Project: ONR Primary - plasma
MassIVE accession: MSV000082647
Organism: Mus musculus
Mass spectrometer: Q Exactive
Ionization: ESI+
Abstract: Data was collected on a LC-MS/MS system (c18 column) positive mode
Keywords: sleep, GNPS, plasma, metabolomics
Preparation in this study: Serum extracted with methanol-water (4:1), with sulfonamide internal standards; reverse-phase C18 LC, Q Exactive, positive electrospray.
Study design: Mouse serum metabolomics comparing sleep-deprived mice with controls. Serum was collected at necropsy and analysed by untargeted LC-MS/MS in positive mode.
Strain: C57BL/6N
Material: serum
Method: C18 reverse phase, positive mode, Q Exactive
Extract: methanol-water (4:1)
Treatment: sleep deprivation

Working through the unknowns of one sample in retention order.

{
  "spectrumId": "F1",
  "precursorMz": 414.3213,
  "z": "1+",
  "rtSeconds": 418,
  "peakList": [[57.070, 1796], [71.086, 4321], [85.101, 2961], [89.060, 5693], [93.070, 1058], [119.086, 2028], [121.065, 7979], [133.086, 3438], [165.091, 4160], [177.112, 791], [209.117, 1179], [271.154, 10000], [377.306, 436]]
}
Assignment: [M+NH4]+ of C23H40O5; a weak lead is nonoxynol 4, CCCCCCCCCc1ccc(OCCOCCOCCOCCO)cc1 or something close to it.
Peak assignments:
57.070: C4H9+
71.086: C5H11+
85.101: C6H13+
93.070: C7H9+
119.086: C9H11+
121.065: C8H9O+
165.091: C10H13O2+
209.117: C12H17O3+
271.154: C14H23O5+ (C9H21N lost)
Candidates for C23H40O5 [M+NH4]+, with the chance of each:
CCCCCCC(C)(C)c1ccc(OCCOCCOCCOCCO)cc1, p=0.30
nonoxynol 4, CCCCCCCCCc1ccc(OCCOCCOCCOCCO)cc1, p=0.19
none of these, p=0.51

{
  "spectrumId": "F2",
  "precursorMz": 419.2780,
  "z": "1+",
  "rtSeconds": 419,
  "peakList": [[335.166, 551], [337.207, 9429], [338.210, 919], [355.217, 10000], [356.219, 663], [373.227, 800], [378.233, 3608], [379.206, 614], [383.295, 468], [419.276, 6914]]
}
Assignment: Best ion formula, uncertain: C23H40NaO5+. This ion alone may not settle the call. Much of the strong signal is not assigned to this ion.

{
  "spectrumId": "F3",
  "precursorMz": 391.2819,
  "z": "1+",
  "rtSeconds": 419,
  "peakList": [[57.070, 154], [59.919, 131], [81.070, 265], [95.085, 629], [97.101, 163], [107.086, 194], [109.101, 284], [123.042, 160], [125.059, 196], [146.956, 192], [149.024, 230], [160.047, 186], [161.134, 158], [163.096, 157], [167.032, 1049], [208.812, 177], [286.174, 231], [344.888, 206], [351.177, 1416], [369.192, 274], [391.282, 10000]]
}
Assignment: Best ion formula, uncertain: C22H40NaO4+.
Peak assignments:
57.070: C4H9+
81.070: C6H9+
95.085: C7H11+
97.101: C7H13+
107.086: C8H11+
109.101: C8H13+
123.042: C5H8NaO2+
125.059: C7H9O2+
163.096: C7H15O4+
167.032: C6H8NaO4+
391.282: C22H40NaO4+ (precursor)

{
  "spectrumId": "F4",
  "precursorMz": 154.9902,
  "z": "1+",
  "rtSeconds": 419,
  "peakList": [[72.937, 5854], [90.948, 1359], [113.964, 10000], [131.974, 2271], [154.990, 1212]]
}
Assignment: Reads as inorganic or metal-containing ion.

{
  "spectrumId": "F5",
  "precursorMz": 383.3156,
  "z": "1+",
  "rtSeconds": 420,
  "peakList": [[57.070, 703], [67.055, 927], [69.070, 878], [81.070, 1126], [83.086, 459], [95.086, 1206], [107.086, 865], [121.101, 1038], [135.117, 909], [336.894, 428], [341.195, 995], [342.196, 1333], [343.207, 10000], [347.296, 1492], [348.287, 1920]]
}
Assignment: Best ion formula, uncertain: C23H43O4+. Much of the strong signal is not assigned to this ion.

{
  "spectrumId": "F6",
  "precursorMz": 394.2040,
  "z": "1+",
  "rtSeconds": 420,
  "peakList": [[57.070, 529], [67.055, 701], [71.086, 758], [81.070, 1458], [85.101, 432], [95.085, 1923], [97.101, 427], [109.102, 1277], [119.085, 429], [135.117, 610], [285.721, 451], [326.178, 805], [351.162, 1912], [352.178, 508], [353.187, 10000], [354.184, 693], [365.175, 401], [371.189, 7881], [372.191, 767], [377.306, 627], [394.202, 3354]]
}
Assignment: By mass alone: 135.117 C10H15+, 109.102 C8H13+, 95.085 C7H11+, 81.070 C6H9+, 71.086 C5H11+, 67.055 C5H7+, 57.070 C4H9+.

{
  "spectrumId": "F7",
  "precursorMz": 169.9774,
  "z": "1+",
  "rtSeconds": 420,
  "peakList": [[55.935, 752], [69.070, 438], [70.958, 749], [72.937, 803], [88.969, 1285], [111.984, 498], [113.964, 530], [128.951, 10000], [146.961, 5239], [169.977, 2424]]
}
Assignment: Reads as inorganic or metal-containing ion.

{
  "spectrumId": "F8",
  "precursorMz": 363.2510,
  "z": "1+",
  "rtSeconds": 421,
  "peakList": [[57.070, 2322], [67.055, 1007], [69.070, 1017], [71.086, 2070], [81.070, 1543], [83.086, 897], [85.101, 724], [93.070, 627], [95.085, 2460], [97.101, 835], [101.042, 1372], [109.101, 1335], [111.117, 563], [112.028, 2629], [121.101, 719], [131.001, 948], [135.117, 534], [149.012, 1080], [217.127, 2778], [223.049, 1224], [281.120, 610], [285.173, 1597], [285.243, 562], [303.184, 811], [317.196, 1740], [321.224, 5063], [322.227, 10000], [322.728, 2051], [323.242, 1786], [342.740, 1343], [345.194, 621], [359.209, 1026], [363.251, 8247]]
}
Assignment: By mass alone: 135.117 C10H15+, 121.101 C9H13+, 111.117 C8H15+, 109.101 C8H13+, 97.101 C7H13+, 95.085 C7H11+, 93.070 C7H9+, 85.101 C6H13+, 83.086 C6H11+, 81.070 C6H9+, 71.086 C5H11+, 69.070 C5H9+, 67.055 C5H7+, 57.070 C4H9+.

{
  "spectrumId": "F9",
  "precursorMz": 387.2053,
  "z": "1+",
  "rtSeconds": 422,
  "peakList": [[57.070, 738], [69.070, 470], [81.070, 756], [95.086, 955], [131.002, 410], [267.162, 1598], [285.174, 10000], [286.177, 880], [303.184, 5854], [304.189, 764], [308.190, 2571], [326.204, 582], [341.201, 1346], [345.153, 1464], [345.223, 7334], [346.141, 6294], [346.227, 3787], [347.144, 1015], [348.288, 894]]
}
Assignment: Precursor loses CH2O2 to 341.201. By mass alone: 95.086 C7H11+, 81.070 C6H9+, 57.070 C4H9+.

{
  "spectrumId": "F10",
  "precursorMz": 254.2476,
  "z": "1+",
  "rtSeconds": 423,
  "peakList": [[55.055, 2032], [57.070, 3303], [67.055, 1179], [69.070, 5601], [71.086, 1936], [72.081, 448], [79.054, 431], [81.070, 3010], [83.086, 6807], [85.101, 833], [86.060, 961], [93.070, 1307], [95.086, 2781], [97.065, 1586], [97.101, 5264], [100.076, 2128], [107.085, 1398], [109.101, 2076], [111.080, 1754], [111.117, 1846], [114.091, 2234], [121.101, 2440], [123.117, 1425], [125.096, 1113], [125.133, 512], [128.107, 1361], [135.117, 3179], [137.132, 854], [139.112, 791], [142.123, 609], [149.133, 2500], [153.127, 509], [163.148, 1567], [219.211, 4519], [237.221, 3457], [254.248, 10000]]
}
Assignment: C16H32NO+; most likely C16H31NO as [M+H]+. No structure assigned. Class: Fatty Acyls.
Peak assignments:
55.055: C4H7+ (C12H25NO lost)
57.070: C4H9+ (C12H23NO lost)
67.055: C5H7+ (C11H25NO lost)
69.070: C5H9+ (C11H23NO lost)
71.086: C5H11+ (C11H21NO lost)
72.081: C4H10N+ (C12H22O lost)
79.054: C6H7+ (C10H25NO lost)
81.070: C6H9+ (C10H23NO lost)
83.086: C6H11+ (C10H21NO lost)
85.101: C6H13+ (C10H19NO lost)
86.060: C4H8NO+ (C12H24 lost)
93.070: C7H9+ (C9H23NO lost)
95.086: C7H11+ (C9H21NO lost)
97.065: C6H9O+ (C10H23N lost)
97.101: C7H13+ (C9H19NO lost)
100.076: C5H10NO+ (C11H22 lost)
107.085: C8H11+ (C8H21NO lost)
109.101: C8H13+ (C8H19NO lost)
111.080: C7H11O+ (C9H21N lost)
111.117: C8H15+ (C8H17NO lost)
114.091: C6H12NO+ (C10H20 lost)
121.101: C9H13+ (C7H19NO lost)
123.117: C9H15+ (C7H17NO lost)
125.096: C8H13O+ (C8H19N lost)
125.133: C9H17+ (C7H15NO lost)
128.107: C7H14NO+ (C9H18 lost)
135.117: C10H15+ (C6H17NO lost)
137.132: C10H17+ (C6H15NO lost)
139.112: C9H15O+ (C7H17N lost)
142.123: C8H16NO+ (C8H16 lost)
153.127: C10H17O+ (C6H15N lost)
219.211: C16H27+ (H2O + NH3 lost)
237.221: C16H29O+ (NH3 lost)
254.248: C16H32NO+ (precursor)

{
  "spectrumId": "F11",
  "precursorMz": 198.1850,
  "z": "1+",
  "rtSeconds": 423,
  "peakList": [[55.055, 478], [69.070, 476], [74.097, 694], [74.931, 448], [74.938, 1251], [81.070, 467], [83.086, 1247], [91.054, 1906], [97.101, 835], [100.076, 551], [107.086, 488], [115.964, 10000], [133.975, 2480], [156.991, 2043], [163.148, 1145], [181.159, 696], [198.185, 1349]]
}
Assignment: Ion formula C12H24NO+; adduct and structure open. Much of the strong signal is not assigned to this ion.

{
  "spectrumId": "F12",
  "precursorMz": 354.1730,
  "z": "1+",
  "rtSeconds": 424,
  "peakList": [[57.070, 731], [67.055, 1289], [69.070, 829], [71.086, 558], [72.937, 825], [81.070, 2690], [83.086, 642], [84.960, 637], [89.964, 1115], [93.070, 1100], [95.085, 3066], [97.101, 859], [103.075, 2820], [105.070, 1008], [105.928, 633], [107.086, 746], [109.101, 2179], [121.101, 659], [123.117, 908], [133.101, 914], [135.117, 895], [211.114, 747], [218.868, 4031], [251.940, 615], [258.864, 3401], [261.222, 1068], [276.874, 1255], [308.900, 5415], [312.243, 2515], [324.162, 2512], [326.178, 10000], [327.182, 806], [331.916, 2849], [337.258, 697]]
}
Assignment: Best ion formula, uncertain: C18H28NO4S+. This spectrum alone may not be enough to confirm it.
Peak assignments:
57.070: C4H9+
67.055: C5H7+
69.070: C5H9+
71.086: C5H11+
81.070: C6H9+
83.086: C6H11+
89.964: CNO2S+
93.070: C7H9+
95.085: C7H11+
97.101: C7H13+
103.075: C5H11O2+
105.070: C8H9+
107.086: C8H11+
109.101: C8H13+
121.101: C9H13+
123.117: C9H15+
133.101: C10H13+
135.117: C10H15+
324.162: C17H26NO3S+ (CH2O lost)
326.178: C17H28NO3S+ (CO lost)

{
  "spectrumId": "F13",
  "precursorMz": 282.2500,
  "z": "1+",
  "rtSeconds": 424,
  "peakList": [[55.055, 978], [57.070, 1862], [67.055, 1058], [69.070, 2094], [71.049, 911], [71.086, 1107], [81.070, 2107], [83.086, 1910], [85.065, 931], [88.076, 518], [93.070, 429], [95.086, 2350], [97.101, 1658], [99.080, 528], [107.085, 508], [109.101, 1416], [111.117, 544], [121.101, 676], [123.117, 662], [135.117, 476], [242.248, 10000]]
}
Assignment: By mass alone: 88.076 C4H10NO+, 81.070 C6H9+, 71.086 C5H11+, 71.049 C4H7O+, 69.070 C5H9+, 67.055 C5H7+, 57.070 C4H9+, 55.055 C4H7+.

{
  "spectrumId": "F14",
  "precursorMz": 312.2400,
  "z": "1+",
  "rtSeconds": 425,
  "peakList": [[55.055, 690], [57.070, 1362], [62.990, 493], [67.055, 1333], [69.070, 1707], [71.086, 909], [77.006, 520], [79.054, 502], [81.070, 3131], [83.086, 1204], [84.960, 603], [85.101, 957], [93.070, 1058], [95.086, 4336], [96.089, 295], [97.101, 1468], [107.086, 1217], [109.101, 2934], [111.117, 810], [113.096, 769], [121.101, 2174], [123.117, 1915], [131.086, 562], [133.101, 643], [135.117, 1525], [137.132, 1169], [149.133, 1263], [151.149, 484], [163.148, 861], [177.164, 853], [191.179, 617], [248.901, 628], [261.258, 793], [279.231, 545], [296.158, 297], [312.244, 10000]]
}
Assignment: By mass alone: 163.148 C12H19+, 151.149 C11H19+, 149.133 C11H17+, 137.132 C10H17+, 135.117 C10H15+, 133.101 C10H13+, 131.086 C10H11+, 123.117 C9H15+, 121.101 C9H13+, 111.117 C8H15+, 109.101 C8H13+, 107.086 C8H11+, 97.101 C7H13+, 95.086 C7H11+, 93.070 C7H9+, 85.101 C6H13+, 83.086 C6H11+, 81.070 C6H9+, 79.054 C6H7+, 71.086 C5H11+, 69.070 C5H9+, 67.055 C5H7+, 57.070 C4H9+, 55.055 C4H7+.

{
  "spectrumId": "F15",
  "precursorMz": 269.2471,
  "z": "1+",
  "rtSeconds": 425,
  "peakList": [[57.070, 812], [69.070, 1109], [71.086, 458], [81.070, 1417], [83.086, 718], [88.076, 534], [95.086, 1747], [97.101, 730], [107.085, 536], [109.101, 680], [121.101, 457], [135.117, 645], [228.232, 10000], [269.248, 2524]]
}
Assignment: Ion formula C17H33O2+; adduct and structure open. Much of the strong signal is not assigned to this ion.

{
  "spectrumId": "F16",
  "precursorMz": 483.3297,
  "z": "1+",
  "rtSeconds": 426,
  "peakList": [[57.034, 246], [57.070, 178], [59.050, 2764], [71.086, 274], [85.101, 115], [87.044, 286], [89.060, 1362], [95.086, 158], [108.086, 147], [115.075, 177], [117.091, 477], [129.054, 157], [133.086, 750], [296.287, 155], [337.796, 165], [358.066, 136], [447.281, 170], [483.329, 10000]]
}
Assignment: Ranked ion formulas (unconfirmed): C27H47O7+, score 0.28. By mass alone: 133.086 C6H13O3+, 129.054 C6H9O3+, 115.075 C6H11O2+, 95.086 C7H11+, 89.060 C4H9O2+, 87.044 C4H7O2+, 71.086 C5H11+, 59.050 C3H7O+, 57.070 C4H9+, 57.034 C3H5O+. Often a marker: 133.086 (polyethylene glycol unit), 89.060 (polyethylene glycol unit); isomers are possible.
